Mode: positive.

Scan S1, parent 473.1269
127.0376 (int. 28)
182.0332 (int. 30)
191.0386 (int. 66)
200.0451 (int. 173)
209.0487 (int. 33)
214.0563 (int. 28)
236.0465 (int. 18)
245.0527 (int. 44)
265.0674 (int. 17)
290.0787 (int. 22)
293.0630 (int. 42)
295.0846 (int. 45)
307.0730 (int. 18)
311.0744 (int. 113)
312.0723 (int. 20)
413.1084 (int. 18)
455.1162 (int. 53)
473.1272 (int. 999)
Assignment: Neutral losses: H2O to 455.1162, C6H10O5 to 311.0744, C6H12O6 to 293.0630. No confident formula. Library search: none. Retention 34 s.

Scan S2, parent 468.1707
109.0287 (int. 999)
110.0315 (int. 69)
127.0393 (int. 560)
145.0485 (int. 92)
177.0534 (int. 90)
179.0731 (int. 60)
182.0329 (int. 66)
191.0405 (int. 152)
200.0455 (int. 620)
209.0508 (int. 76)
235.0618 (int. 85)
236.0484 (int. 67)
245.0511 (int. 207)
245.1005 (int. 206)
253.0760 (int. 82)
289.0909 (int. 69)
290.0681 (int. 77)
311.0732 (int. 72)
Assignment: By mass alone: 127.0393 C6H7O3+, 109.0287 C6H5O2+. No confident formula. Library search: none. Retention 36 s.

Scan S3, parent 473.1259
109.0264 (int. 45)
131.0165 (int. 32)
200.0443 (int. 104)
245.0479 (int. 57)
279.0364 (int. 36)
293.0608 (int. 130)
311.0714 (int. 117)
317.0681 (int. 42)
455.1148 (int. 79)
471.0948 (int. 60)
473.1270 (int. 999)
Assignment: Neutral losses: H2O to 455.1148, C6H10O5 to 311.0714, C6H12O6 to 293.0608. No confident formula. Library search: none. Retention 48 s.

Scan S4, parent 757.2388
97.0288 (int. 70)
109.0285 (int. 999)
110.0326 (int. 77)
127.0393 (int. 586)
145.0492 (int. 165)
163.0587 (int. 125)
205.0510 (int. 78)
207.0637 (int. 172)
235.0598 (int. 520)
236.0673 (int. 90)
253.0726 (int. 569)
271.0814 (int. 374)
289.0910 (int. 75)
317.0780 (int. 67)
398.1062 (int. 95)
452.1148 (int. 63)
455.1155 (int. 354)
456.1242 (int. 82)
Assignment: By mass alone: 127.0393 C6H7O3+, 97.0288 C5H5O2+. No confident formula. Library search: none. Retention 57 s.

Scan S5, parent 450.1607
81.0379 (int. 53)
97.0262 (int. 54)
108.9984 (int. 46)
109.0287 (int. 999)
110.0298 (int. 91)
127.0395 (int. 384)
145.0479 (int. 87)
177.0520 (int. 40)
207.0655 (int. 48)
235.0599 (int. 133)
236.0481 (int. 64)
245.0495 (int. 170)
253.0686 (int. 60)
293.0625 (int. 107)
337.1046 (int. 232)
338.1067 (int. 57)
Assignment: Ion C18H28NO12+, likely [M+NH4]+ of C18H24O12; structure open. Retention 63 s.
Assigned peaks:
  109.0287: C6H5O2+
  127.0395: C6H7O3+
  207.0655: C11H11O4+
  235.0599: C12H11O5+
  245.0495: C6H13O10+

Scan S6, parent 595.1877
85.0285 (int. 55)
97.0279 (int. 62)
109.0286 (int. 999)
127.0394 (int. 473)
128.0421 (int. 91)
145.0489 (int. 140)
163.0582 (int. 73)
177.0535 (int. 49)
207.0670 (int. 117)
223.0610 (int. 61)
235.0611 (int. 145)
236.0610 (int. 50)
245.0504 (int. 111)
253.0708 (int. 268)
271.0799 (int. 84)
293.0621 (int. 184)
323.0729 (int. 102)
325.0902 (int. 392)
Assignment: By mass alone: 127.0394 C6H7O3+, 85.0285 C4H5O2+. No confident formula. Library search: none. Retention 68 s.

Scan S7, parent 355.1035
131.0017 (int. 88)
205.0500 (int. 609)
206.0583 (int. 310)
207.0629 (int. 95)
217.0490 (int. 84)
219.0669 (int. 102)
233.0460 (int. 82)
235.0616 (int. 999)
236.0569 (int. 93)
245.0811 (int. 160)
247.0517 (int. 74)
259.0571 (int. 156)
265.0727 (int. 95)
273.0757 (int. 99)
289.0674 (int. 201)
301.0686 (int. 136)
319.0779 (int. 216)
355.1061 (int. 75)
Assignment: Likely Chlorogenic Acid, O=C(C=Cc1ccc(O)c(O)c1)OC1CC(O)(C(=O)O)CC(O)C1O (C16H18O9, [M+H]+). A better scan would help confirm this. Retention 102 s.
Possible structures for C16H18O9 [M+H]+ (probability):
  Chlorogenic Acid, O=C(C=Cc1ccc(O)c(O)c1)OC1CC(O)(C(=O)O)CC(O)C1O 0.76
  Cryptochlorogenic acid, O=C(C=Cc1ccc(O)c(O)c1)OC1C(O)CC(O)(C(=O)O)CC1O 0.03
  none of these 0.21
Assigned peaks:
  205.0500: C11H9O4+ (loss of C5H10O5)
  206.0583: C11H10O4+•
  217.0490: C12H9O4+ (loss of C4H10O5)
  233.0460: C12H9O5+ (loss of C4H10O4)
  235.0616: C12H11O5+ (loss of C4H8O4)
  245.0811: C14H13O4+ (loss of C2H6O5)
  273.0757: C15H13O5+ (loss of CH6O4)
  355.1061: precursor

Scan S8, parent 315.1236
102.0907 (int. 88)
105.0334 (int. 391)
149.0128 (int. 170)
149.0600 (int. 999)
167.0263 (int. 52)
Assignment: [M+H]+ of C18H18O5; best candidate, uncertain: Diethylene glycol dibenzoate, O=C(OCCOCCOC(=O)c1ccccc1)c1ccccc1. Retention 146 s.
Possible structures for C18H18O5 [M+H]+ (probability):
  Diethylene glycol dibenzoate, O=C(OCCOCCOC(=O)c1ccccc1)c1ccccc1 0.65
  none of these 0.35
Assigned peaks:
  105.0334: C7H5O+
  149.0600: C9H9O2+ (loss of C9H10O3)

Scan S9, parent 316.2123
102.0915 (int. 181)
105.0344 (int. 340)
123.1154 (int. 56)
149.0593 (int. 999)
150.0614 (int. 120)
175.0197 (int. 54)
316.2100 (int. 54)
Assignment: Ion C16H30NO5+, likely [M+H]+ of C16H29NO5; structure open. A better scan would help confirm this. Retention 149 s.
Possible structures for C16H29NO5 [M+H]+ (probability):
  COC(=O)CCC(=O)OCCN1C(C)(C)CC(O)CC1(C)C 0.09
  CC1(C)CC(OC(=O)CCCC(=O)O)CC(C)(C)N1CCO (in silico) 0.03
  none of these 0.88
Assigned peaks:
  102.0915: C5H12NO+
  105.0344: C7H5O+
  149.0593: C9H9O2+ (loss of C7H21NO3)
  316.2100: precursor

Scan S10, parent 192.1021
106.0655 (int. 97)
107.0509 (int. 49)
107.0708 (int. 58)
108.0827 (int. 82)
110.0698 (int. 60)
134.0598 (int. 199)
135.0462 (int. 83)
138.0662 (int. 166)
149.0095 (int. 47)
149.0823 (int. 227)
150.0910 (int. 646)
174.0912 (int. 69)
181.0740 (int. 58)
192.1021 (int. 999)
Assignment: Tentative composition C11H14NO2+. The call may need more than this one scan. Retention 159 s.
Assigned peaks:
  106.0655: C7H8N+ (loss of C4H6O2)
  134.0598: C8H8NO+ (loss of C3H6O)
  150.0910: C9H12NO+ (loss of C2H2O)
  174.0912: C11H12NO+ (loss of H2O)
  192.1021: precursor

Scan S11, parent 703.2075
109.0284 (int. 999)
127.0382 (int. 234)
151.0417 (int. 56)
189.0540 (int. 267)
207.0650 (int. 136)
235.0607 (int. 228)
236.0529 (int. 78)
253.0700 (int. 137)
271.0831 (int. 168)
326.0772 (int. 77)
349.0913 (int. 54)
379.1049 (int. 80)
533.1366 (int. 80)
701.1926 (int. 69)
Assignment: Ranked ion formulas (unconfirmed): C30H39O19+ (score 0.75, explains 96%). The first would be C30H38O19 as [M+H]+. If C30H39O19+: fragments: 533.1366 C18H29O18+, 379.1049 C18H19O9+, 349.0913 C17H17O8+, 271.0831 C12H15O7+, 253.0700 C12H13O6+, 235.0607 C12H11O5+, 207.0650 C11H11O4+, 189.0540 C11H9O3+, 127.0382 C6H7O3+, 109.0284 C6H5O2+. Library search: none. Retention 195 s.

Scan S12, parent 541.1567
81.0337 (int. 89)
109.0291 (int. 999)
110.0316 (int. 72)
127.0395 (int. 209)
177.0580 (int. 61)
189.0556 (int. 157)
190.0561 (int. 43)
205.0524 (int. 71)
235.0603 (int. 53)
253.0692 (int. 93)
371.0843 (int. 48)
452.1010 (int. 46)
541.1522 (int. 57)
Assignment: Tentative composition C24H29O14+. Retention 198 s.
Assigned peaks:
  81.0337: C5H5O+
  109.0291: C6H5O2+
  127.0395: C6H7O3+
  189.0556: C11H9O3+
  235.0603: C12H11O5+
  371.0843: C12H19O13+ (loss of C12H10O)
  541.1522: precursor

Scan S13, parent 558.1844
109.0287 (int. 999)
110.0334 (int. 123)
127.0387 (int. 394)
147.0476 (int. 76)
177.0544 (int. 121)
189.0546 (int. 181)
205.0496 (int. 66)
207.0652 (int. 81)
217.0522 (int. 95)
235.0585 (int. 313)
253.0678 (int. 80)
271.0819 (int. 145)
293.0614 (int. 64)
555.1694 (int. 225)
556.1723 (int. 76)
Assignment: Ion C24H32NO14+, likely [M+NH4]+ of C24H28O14; structure open. Retention 198 s.
Assigned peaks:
  109.0287: C6H5O2+
  127.0387: C6H7O3+
  177.0544: C10H9O3+
  189.0546: C11H9O3+
  205.0496: C11H9O4+
  207.0652: C11H11O4+
  271.0819: C12H15O7+

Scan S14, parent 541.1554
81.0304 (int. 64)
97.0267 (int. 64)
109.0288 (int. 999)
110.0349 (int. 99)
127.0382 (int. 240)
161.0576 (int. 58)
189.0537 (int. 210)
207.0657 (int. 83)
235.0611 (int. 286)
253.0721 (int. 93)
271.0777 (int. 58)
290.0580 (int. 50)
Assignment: Tentative composition C24H29O14+. Retention 213 s.
Assigned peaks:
  109.0288: C6H5O2+
  127.0382: C6H7O3+
  189.0537: C11H9O3+
  207.0657: C11H11O4+
  235.0611: C12H11O5+
  253.0721: C12H13O6+

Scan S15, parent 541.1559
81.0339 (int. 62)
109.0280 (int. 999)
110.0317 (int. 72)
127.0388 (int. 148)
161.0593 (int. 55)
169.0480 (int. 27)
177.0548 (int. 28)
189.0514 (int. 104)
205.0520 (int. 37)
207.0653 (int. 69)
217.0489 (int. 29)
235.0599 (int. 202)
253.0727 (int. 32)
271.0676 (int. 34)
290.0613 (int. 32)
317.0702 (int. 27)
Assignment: Tentative composition C24H29O14+. Retention 214 s.
Assigned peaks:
  81.0339: C5H5O+
  109.0280: C6H5O2+
  127.0388: C6H7O3+
  161.0593: C10H9O2+
  207.0653: C11H11O4+
  235.0599: C12H11O5+

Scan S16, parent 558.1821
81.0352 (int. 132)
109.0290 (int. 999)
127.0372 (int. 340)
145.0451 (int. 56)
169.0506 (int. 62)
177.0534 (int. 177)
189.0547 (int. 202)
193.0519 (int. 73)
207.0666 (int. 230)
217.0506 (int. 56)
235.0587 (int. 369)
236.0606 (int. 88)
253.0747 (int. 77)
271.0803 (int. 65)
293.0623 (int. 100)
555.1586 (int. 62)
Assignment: Ion C24H32NO14+, likely [M+NH4]+ of C24H28O14; structure open. Retention 214 s.
Assigned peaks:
  109.0290: C6H5O2+
  169.0506: C8H9O4+
  189.0547: C11H9O3+
  207.0666: C11H11O4+
  217.0506: C12H9O4+
  271.0803: C12H15O7+

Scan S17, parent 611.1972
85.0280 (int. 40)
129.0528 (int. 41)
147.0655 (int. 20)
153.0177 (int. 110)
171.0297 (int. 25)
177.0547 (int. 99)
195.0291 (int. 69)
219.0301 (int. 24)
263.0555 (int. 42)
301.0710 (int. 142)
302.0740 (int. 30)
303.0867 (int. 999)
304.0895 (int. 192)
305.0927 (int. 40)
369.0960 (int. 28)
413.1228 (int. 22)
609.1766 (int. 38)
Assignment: [M+H]+ of C28H34O15; a weak lead is Hesperidin, COc1ccc(C2CC(=O)c3c(O)cc(OC4OC(COC5OC(C)C(O)C(O)C5O)C(O)C(O)C4O)cc3O2)cc1O or something close to it. Retention 245 s.
Possible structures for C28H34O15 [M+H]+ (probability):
  Hesperidin, COc1ccc(C2CC(=O)c3c(O)cc(OC4OC(COC5OC(C)C(O)C(O)C5O)C(O)C(O)C4O)cc3O2)cc1O 0.52
  Neohesperidin, COc1ccc(C2CC(=O)c3c(O)cc(OC4OC(CO)C(O)C(O)C4OC4OC(C)C(O)C(O)C4O)cc3O2)cc1O 0.15
  none of these 0.33
Assigned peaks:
  153.0177: C7H5O4+
  177.0547: C10H9O3+
  195.0291: C9H7O5+
  263.0555: C13H11O6+
  301.0710: C16H13O6+
  303.0867: C16H15O6+

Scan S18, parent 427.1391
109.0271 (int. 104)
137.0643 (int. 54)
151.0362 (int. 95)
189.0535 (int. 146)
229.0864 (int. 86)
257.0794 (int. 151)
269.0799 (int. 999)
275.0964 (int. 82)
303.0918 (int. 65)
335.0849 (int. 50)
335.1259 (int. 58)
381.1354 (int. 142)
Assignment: Tentative composition C23H23O8+. A better scan would help confirm this. Retention 259 s.
Assigned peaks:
  229.0864: C14H13O3+ (loss of C9H10O5)
  269.0799: C16H13O4+ (loss of C7H10O4)
  381.1354: C22H21O6+ (loss of CH2O2)

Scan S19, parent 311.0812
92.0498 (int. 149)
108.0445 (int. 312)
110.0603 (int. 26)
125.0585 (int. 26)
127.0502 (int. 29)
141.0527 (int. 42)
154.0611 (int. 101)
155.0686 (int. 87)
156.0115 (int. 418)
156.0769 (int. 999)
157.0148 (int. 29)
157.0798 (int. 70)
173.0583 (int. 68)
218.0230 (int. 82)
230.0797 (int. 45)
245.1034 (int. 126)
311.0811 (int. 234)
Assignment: Likely Sulfadimethoxine, COc1cc(NS(=O)(=O)c2ccc(N)cc2)nc(OC)n1 (C12H14N4O4S, [M+H]+). Class: Benzene and substituted derivatives. Retention 261 s.
Possible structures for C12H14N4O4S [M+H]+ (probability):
  Sulfadimethoxine, COc1cc(NS(=O)(=O)c2ccc(N)cc2)nc(OC)n1 0.79
  sulphamoprine, COc1cc(OC)nc(NS(=O)(=O)c2ccc(N)cc2)n1 0.09
  Sulfadoxine, COc1ncnc(NS(=O)(=O)c2ccc(N)cc2)c1OC 0.05
  none of these 0.07
Assigned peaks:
  92.0498: C6H6N+ (piece *c1ccc(N)cc1)
  108.0445: C6H6NO+
  154.0611: C6H8N3O2+ (piece *Nc1cc(OC)nc(OC)n1)
  156.0115: C6H6NO2S+ (piece *S(=O)(=O)c1ccc(N)cc1)
  156.0769: C6H10N3O2+ (piece *Nc1cc(OC)nc(OC)n1)
  218.0230: C6H8N3O4S+ (piece *S(=O)(=O)Nc1cc(OC)nc(OC)n1)
  245.1034: C12H13N4O2+ (loss of H2O2S)
  311.0811: precursor

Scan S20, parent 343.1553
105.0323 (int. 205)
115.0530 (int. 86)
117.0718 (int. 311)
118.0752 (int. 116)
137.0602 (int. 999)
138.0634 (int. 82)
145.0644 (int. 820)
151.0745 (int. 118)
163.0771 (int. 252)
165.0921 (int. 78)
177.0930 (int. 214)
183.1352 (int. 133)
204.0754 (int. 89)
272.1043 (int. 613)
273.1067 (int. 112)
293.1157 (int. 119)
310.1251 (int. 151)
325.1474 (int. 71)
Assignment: Ion C20H23O5+, likely [M+H]+ of C20H22O5; structure open. Retention 269 s.
Assigned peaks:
  137.0602: C8H9O2+
  145.0644: C10H9O+ (loss of C10H14O4)
  165.0921: C10H13O2+ (loss of C10H10O3)
  272.1043: C16H16O4+•
  293.1157: C19H17O3+ (loss of CH6O2)

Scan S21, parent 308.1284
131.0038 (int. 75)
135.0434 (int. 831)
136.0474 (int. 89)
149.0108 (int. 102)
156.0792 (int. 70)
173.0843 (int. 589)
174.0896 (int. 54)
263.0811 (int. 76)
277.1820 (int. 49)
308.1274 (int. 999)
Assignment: Tentative composition C19H18NO3+. Retention 276 s.
Possible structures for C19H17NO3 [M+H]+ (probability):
  Cusparine, COc1cc(CCc2ccc3c(c2)OCO3)nc2ccccc12 0.22
  Cn1c(CCc2ccc3c(c2)OCO3)cc(=O)c2ccccc21 (in silico) 0.04
  none of these 0.74
Assigned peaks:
  135.0434: C8H7O2+ (loss of C11H11NO)
  173.0843: C11H11NO+•
  308.1274: precursor

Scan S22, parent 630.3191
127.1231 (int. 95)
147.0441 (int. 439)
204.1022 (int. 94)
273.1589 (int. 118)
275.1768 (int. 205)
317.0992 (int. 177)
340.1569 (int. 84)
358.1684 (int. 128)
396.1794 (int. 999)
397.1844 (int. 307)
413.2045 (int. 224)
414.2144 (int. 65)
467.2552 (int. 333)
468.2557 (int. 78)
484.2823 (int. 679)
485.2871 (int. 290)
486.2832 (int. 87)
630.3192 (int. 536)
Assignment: Tentative composition C36H44N3O7+. Retention 281 s.
Assigned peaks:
  127.1231: C7H15N2+
  147.0441: C9H7O2+
  204.1022: C12H14NO2+
  273.1589: C16H21N2O2+
  275.1768: C16H23N2O2+
  317.0992: C15H15N3O5+•
  358.1684: C23H22N2O2+•
  467.2552: C27H35N2O5+ (loss of C9H9NO2)
  486.2832: C28H40NO6+ (loss of C8H4N2O)
  630.3192: precursor

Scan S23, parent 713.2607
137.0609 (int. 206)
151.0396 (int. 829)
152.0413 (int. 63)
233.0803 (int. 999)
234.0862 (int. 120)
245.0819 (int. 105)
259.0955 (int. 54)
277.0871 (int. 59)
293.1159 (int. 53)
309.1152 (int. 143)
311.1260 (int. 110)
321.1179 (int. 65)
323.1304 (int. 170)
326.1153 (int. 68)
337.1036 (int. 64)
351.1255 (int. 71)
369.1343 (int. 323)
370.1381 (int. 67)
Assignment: Tentative composition C40H41O12+. Retention 307 s.
Assigned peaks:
  151.0396: C8H7O3+
  233.0803: C13H13O4+
  245.0819: C14H13O4+
  259.0955: C15H15O4+
  277.0871: C18H13O3+
  293.1159: C19H17O3+
  321.1179: C13H21O9+
  369.1343: C21H21O6+

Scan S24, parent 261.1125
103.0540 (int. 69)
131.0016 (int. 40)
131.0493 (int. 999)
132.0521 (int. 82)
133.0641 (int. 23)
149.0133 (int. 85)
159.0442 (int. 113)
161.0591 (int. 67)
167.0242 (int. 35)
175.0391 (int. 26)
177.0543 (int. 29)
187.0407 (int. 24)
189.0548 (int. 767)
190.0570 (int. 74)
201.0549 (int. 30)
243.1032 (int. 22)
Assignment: [M+H]+ of C15H16O4; a weak lead is Isomeranzin, COc1ccc2ccc(=O)oc2c1CC(=O)C(C)C or something close to it. Retention 323 s.
Possible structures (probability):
  Meranzin, COc1ccc2ccc(=O)oc2c1CC(O)C(C)(C)O as [M+H-H2O]+ 0.13
  Isomeranzin, COc1ccc2ccc(=O)oc2c1CC(=O)C(C)C as [M+H]+ 0.09
  Meranzin, COc1ccc2ccc(=O)oc2c1CC1OC1(C)C as [M+H]+ 0.08
  none of these 0.70
Assigned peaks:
  103.0540: C8H7+ (loss of C7H10O4)
  131.0493: C9H7O+ (loss of C6H10O3)
  159.0442: C10H7O2+ (loss of C5H10O2)
  161.0591: C10H9O2+ (loss of C5H8O2)
  189.0548: C11H9O3+ (loss of C4H8O)

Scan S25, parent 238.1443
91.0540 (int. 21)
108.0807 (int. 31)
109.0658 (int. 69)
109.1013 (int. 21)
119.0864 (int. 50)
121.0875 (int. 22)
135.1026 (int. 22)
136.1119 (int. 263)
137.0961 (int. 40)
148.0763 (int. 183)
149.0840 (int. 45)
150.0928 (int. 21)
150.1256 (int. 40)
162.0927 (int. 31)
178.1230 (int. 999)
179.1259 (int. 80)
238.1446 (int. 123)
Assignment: Ion C13H20NO3+, likely [M+H]+ of C13H19NO3; structure open. Retention 326 s.
Assigned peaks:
  109.0658: C7H9O+ (loss of C6H11NO2)
  119.0864: C9H11+ (loss of C4H9NO3)
  136.1119: C9H14N+ (loss of C4H6O3)
  137.0961: C9H13O+ (loss of C4H7NO2)
  148.0763: C9H10NO+ (loss of C4H10O2)
  178.1230: C11H16NO+ (loss of C2H4O2)
  238.1446: precursor

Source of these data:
Source given for the study: food metagenome
Mass spectrometer: maXis
Preparation in this study: Standard global foodomics ethanol extraction; C18 reversed-phase UHPLC; Bruker maXis Impact QTOF, positive polarity LC-MS/MS.
Study design: A survey of commercially available and homemade beverages (beer, wine, spirits, coffee, tea, milk, juices, soda, kombucha) profiled by untargeted LC-MS/MS for a global foodomics reference. Samples are different beverage types without designed replicates or interventions.
This injection: extract: ethanol extraction; beverage category: grain/grass; method: C18 RP-UHPLC, positive mode, Bruker maXis Impact; material: Spiced Jaegermeister 35.5% ABV
Title: GFOP beverage
